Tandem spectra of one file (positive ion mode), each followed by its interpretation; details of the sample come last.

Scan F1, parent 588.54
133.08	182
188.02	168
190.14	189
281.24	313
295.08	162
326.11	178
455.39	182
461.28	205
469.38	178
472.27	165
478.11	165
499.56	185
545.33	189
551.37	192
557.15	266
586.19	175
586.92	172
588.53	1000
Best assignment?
Tentative composition C36H71NNaO3+. Another ion of the same compound would help confirm this. tR 739 s.

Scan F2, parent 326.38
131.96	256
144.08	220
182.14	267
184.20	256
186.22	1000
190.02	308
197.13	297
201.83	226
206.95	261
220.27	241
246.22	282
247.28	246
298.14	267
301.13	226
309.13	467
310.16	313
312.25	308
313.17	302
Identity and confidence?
Tentative composition C22H48N+. tR 766 s.

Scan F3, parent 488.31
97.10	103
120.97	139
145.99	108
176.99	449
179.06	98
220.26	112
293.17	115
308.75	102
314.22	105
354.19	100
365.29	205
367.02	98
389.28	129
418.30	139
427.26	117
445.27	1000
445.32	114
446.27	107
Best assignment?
Tentatively the lipid LPE O-18:1 (C23H48NO6P, [M+Na]+). (p = 0.58). tR 415 s.

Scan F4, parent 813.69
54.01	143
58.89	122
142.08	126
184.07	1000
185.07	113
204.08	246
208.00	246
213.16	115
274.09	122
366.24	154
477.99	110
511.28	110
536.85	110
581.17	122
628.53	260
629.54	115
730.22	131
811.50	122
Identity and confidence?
Tentative composition C47H94N2O6P+. tR 297 s.

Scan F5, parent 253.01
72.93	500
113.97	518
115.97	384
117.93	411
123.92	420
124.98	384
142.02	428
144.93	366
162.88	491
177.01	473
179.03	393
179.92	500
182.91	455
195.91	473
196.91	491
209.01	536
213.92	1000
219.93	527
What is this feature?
Reads as inorganic or metal-containing ion. (p = 0.65). tR 841 s.

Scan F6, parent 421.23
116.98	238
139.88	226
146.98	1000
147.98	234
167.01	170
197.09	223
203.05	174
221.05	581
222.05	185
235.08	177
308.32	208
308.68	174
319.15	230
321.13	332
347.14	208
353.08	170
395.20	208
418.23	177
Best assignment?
Tentative composition C18H39NaO7P+. tR 715 s.

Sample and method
Organism: Homo sapiens
MS platform: maXis
This injection: material: sputum; method: LC-MS/MS positive mode, maXis qTOF; extract: ethyl acetate then methanol; clinical group: cystic fibrosis
Study: Longitudinal CF Sputum Through Exacerbation UPLC-MS/MS
